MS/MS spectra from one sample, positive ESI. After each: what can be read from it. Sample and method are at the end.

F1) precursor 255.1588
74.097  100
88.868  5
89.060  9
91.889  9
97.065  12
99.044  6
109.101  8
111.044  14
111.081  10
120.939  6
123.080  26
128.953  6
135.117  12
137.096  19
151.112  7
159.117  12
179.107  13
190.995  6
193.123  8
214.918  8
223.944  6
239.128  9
Likely formula C14H22O4 ([M+H]+, ion C14H23O4+). Observed at 3.2 min.
Peaks: 97.065: C6H9O+ | 99.044: C5H7O2+ | 109.101: C8H13+ | 111.044: C6H7O2+ | 111.081: C7H11O+ | 123.080: C8H11O+ | 135.117: C10H15+ | 137.096: C9H13O+ | 151.112: C10H15O+ | 159.117: C12H15+ (loss of C2H8O4) | 179.107: C11H15O2+ (loss of C3H8O2) | 193.123: C12H17O2+ (loss of C2H6O2) | 239.128: C13H19O4+ (loss of CH4)

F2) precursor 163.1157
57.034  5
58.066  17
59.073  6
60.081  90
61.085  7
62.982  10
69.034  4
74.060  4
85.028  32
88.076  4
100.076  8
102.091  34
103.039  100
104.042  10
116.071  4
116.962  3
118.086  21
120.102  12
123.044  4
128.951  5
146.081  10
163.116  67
Ion formula C7H16NO3+; adduct and structure open. What was isolated is the M+1 isotope of that ion. Observed at 0.3 min.

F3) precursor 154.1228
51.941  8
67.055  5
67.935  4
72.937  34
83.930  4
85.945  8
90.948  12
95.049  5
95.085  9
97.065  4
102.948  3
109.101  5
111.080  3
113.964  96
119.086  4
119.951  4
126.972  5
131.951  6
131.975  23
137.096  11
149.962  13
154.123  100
Best ion formula, uncertain: C9H16NO+. This scan alone may not settle the call. Much of the strong signal is not assigned to this ion. Observed at 1.2 min.

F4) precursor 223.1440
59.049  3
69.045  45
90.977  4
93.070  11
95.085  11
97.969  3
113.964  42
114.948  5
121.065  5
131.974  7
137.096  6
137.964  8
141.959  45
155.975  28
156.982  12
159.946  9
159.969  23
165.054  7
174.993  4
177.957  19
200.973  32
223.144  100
Ion formula C12H19N2O2+; adduct and structure open. This scan alone may not settle the call. Much of the strong signal is not assigned to this ion. Observed at 2.3 min.

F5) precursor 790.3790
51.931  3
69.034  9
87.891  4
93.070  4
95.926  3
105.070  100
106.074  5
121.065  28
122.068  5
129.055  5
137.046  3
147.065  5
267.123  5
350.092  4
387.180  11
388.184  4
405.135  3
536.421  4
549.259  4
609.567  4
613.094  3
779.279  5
Best ion formula, uncertain: C44H56NO12+. Another ion of the same compound would help confirm this. Observed at 4.5 min.
Peaks: 69.034: C4H5O+ | 105.070: C8H9+ | 121.065: C8H9O+ | 129.055: C6H9O3+ | 147.065: C6H11O4+ | 267.123: C14H19O5+ | 387.180: C22H27O6+

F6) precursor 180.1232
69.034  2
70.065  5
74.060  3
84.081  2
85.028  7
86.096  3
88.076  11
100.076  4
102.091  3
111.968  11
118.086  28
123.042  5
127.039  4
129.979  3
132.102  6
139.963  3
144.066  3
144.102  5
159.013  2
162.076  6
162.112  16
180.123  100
Likely formula C7H17NO4 ([M+H]+, ion C7H18NO4+). Observed at 0.2 min.
Peaks: 69.034: C4H5O+ | 70.065: C4H8N+ | 74.060: C3H8NO+ | 84.081: C5H10N+ (loss of C2H8O4) | 85.028: C4H5O2+ (loss of C3H13NO2) | 86.096: C5H12N+ (loss of C2H6O4) | 88.076: C4H10NO+ (loss of C3H8O3) | 100.076: C5H10NO+ (loss of C2H8O3) | 102.091: C5H12NO+ (loss of C2H6O3) | 118.086: C5H12NO2+ (loss of C2H6O2) | 132.102: C6H14NO2+ (loss of CH4O2) | 144.102: C7H14NO2+ (loss of 2 H2O) | 162.112: C7H16NO3+ (loss of H2O) | 180.123: C7H18NO4+ (precursor)

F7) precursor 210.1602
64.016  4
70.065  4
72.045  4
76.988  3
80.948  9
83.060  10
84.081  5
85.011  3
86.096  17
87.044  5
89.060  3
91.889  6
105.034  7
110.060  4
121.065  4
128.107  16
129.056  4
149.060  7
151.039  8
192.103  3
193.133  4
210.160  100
Losses from the precursor: NH3 to 193.133. Candidate ion formulas, none certain: C11H20N3O+ (score 0.78, explains 53%). If right, neutral C11H19N3O, [M+H]+. Assuming C11H20N3O+: peaks explained: 193.133 C11H17N2O+, 128.107 C7H14NO+, 121.065 C8H9O+, 110.060 C6H8NO+, 105.034 C7H5O+, 86.096 C5H12N+, 84.081 C5H10N+, 83.060 C4H7N2+, 72.045 C3H6NO+, 70.065 C4H8N+. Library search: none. Observed at 0.5 min.

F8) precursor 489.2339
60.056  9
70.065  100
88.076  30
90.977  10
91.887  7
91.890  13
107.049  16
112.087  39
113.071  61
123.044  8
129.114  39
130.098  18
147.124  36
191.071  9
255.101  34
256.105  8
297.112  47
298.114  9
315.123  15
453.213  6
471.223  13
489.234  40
Likely formula C24H32N4O7 ([M+H]+, ion C24H33N4O7+). Observed at 2.7 min.
Peaks: 70.065: C4H8N+ | 88.076: C4H10NO+ | 107.049: C7H7O+ | 112.087: C5H10N3+ | 113.071: C5H9N2O+ | 123.044: C7H7O2+ | 129.114: C5H13N4+ | 130.098: C5H12N3O+ | 147.124: C5H15N4O+ | 191.071: C11H11O3+ | 255.101: C16H15O3+ | 297.112: C18H17O4+ | 315.123: C18H19O5+ | 453.213: C24H29N4O5+ (loss of 2 H2O) | 471.223: C24H31N4O6+ (loss of H2O) | 489.234: C24H33N4O7+ (precursor)

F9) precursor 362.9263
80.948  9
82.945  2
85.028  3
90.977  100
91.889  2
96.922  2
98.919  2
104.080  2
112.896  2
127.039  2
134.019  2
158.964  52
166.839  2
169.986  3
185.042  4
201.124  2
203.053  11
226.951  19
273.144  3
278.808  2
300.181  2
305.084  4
Reads as salt cluster ion (C5H5O10Na6+). Observed at 0.2 min.

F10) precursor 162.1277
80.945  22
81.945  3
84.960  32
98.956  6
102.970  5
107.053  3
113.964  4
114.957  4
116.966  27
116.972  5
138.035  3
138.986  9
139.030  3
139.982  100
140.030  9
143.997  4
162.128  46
Likely inorganic or metal-containing ion. Observed at 2.3 min.

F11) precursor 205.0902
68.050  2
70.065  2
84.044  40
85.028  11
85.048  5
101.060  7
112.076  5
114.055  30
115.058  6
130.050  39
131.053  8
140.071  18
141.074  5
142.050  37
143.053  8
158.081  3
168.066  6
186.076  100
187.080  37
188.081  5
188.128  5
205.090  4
Likely formula C8H13NO5 ([M+H]+, ion C8H14NO5+). What was isolated is the M+1 isotope of that ion. Observed at 0.3 min.

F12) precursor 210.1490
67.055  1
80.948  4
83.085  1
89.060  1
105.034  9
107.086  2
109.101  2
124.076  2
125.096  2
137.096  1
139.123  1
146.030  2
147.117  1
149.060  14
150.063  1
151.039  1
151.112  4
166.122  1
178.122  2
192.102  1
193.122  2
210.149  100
Best ion formula, uncertain: C12H20NO2+. Observed at 3.2 min.
Ranked candidates for C12H16O2 [M+NH4]+: 0.07 Thymol acetate, CC(=O)Oc1cc(C)ccc1C(C)C | 0.04 Carvacryl acetate, CC(=O)Oc1cc(C(C)C)ccc1C | 0.89 something else
Peaks: 67.055: C5H7+ | 83.085: C6H11+ | 105.034: C7H5O+ | 107.086: C8H11+ | 109.101: C8H13+ | 124.076: C7H10NO+ (loss of C5H10O) | 125.096: C8H13O+ (loss of C4H7NO) | 137.096: C9H13O+ (loss of C3H7NO) | 147.117: C11H15+ (loss of CH5NO2) | 151.112: C10H15O+ (loss of C2H5NO) | 166.122: C10H16NO+ (loss of C2H4O) | 178.122: C11H16NO+ (loss of CH4O) | 193.122: C12H17O2+ (loss of NH3) | 210.149: C12H20NO2+ (precursor)

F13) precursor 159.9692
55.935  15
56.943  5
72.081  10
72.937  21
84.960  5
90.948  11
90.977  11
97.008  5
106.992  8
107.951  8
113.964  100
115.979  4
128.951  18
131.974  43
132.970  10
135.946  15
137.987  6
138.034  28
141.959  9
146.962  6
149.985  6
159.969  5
Likely inorganic or metal-containing ion. Observed at 3.2 min.

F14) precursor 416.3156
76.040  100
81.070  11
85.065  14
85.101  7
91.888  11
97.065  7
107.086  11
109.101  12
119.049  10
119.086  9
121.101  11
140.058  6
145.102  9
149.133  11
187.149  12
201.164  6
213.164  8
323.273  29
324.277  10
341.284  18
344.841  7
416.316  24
Likely Glycolithocholic acid, CC(CCC(=O)NCC(=O)O)C1CCC2C3CCC4CC(O)CCC4(C)C3CCC12C (C26H43NO4, [M+H-H2O]+). Class: Steroids and steroid derivatives. Observed at 4.3 min.
Ranked candidates for C26H43NO4 [M+H-H2O]+: 0.76 Glycolithocholic acid, CC(CCC(=O)NCC(=O)O)C1CCC2C3CCC4CC(O)CCC4(C)C3CCC12C | 0.24 something else
Peaks: 76.040: C2H6NO2+ | 81.070: C6H9+ | 85.065: C5H9O+ | 85.101: C6H13+ | 97.065: C6H9O+ | 107.086: C8H11+ | 109.101: C8H13+ | 119.049: C8H7O+ | 119.086: C9H11+ | 121.101: C9H13+ | 145.102: C11H13+ | 149.133: C11H17+ | 187.149: C14H19+ | 201.164: C15H21+ | 213.164: C16H21+ | 323.273: C24H35+ (loss of C2H7NO3) | 341.284: C24H37O+ (loss of C2H5NO2) | 416.316: C26H42NO3+ (precursor)

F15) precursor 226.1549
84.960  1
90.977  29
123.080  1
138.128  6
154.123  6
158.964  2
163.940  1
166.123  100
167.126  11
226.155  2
Best ion formula, uncertain: C11H20N3O2+. Observed at 2.8 min.
Ranked candidates for C11H19N3O2 [M+H]+: 0.12 CC(NC1CC(C)(C)C=CC1=O)C(=O)NN | 0.88 something else
Peaks: 138.128: C9H16N+ (loss of C2H4N2O2) | 154.123: C9H16NO+ (loss of C2H4N2O) | 166.123: C10H16NO+ (loss of CH4N2O) | 226.155: C11H20N3O2+ (precursor)

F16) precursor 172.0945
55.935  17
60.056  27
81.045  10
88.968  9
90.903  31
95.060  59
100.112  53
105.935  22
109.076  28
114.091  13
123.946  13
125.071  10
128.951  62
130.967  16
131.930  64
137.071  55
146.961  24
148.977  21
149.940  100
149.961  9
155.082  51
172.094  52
Best ion formula, uncertain: C6H15NNaO3+. Another ion of the same compound would help confirm this. Much of the strong signal is not assigned to this ion. Observed at 0.2 min.

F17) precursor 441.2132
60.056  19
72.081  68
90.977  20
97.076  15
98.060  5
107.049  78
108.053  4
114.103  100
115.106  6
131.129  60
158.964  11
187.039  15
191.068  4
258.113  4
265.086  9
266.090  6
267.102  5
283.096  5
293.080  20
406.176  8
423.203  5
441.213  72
Best ion formula, uncertain: C23H29N4O5+. Observed at 2.9 min.
Peaks: 72.081: C4H10N+ | 97.076: C5H9N2+ | 98.060: C5H8NO+ | 107.049: C7H7O+ | 114.103: C5H12N3+ | 131.129: C5H15N4+ | 187.039: C11H7O3+ | 258.113: C15H16NO3+ | 265.086: C17H13O3+ | 267.102: C17H15O3+ | 283.096: C17H15O4+ | 293.080: C16H11N3O3+• | 406.176: C23H24N3O4+ (loss of H2O + NH3) | 423.203: C23H27N4O4+ (loss of H2O) | 441.213: C23H29N4O5+ (precursor)

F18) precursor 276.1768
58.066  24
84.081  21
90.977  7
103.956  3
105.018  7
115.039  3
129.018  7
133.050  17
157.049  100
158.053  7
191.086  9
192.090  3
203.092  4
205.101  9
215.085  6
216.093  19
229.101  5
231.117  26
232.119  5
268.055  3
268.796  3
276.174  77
Low-mass fragments fit 84.081 C5H10N+, 58.066 C3H8N+. Commonly read as 84.081 (lysine or pipecolate immonium), though other structures fit. No confident formula. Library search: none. Observed at 3.7 min.

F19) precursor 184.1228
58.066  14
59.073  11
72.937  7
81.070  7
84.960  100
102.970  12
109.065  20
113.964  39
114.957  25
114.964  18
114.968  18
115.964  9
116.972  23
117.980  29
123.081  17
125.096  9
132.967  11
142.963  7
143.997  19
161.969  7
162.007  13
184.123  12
Low-mass fragments fit 125.096 C8H13O+, 123.081 C8H11O+, 109.065 C7H9O+. No confident formula. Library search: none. Observed at 2.6 min.

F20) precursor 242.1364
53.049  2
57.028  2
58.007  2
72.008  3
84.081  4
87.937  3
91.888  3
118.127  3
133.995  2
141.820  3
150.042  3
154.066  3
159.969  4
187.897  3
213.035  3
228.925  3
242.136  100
Ion formula C10H21NNaO4+; adduct and structure open. Another ion of the same compound would help confirm this. Observed at 0.4 min.

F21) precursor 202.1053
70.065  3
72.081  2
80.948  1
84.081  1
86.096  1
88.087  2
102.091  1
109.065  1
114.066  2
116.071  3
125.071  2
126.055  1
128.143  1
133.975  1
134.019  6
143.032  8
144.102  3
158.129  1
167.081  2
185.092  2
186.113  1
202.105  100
Ion formula C7H17NNaO4+; adduct and structure open. Another ion of the same compound would help confirm this. Observed at 0.2 min.

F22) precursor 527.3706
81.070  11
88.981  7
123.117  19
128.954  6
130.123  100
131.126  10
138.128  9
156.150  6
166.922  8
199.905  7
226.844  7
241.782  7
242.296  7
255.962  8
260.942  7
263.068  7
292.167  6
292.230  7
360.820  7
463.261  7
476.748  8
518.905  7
Low-mass fragments fit 138.128 C9H16N+, 130.123 C7H16NO+, 123.117 C9H15+, 81.070 C6H9+. No confident formula. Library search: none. Observed at 4.1 min.

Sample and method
Organism: Homo sapiens
Instrument: Q Exactive
Sample: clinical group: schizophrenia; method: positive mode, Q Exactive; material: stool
Dataset: Schizophrenia and aging study
Repository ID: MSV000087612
